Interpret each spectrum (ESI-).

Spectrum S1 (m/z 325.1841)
325.1841=100 "C18H29O3S- (precursor)"
183.0112=43 "C8H7O3S-"
61.9869=5
184.0195=4
197.0281=3 "C9H9O3S-"
301.7856=2
216.0093=2
Call: Ion formula C18H29O3S-; adduct and structure open. Class: Benzene and substituted derivatives. This scan alone may not settle the call. (p = 0.98). Retention 11.0 min. Collision energy 40.

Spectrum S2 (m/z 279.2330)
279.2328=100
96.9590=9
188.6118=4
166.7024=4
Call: Tentative composition C18H31O2-. This scan alone may not settle the call. Retention 11.0 min. Collision energy 40.

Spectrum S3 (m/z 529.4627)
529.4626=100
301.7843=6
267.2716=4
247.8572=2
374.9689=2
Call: Tentative composition C35H61O3-. This scan alone may not settle the call. Retention 10.8 min. Collision energy 40.

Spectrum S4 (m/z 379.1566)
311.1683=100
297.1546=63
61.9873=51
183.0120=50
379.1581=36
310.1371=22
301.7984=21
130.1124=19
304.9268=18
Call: Ion formula C18H28NaO5S-; adduct and structure open. Another ion of the same compound would help confirm this. Retention 10.9 min. Collision energy 40.

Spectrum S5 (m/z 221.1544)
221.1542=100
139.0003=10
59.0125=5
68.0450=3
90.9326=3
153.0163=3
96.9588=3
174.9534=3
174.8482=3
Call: Tentative composition C14H21O2-. Possibly formed in the source. Retention 10.8 min. Collision energy 40.

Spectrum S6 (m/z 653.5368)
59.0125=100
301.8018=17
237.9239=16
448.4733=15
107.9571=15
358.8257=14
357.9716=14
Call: Tentative composition C39H73O7-. Retention 11.0 min. Collision energy 40.

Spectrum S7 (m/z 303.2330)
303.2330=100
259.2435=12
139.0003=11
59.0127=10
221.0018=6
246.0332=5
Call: Ion C20H31O2-, likely [M-H]- of C20H32O2; structure open. Retention 10.9 min. Collision energy 40.

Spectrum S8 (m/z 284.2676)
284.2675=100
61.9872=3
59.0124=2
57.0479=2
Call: Tentative composition C18H35O2-. What was isolated is the M+1 isotope of that ion. Retention 10.9 min. Collision energy 40.

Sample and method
Sample origin: Homo sapiens; Rickettsia parkeri
MS platform: Thermo Q Exactive HF hybrid Orbitrap
Preparation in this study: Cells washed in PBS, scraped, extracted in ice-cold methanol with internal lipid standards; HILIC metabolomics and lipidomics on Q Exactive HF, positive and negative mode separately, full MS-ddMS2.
Strain: A549
Treatment: Rickettsia parkeri infection
Time: 4 days
Material: A549 cells
Data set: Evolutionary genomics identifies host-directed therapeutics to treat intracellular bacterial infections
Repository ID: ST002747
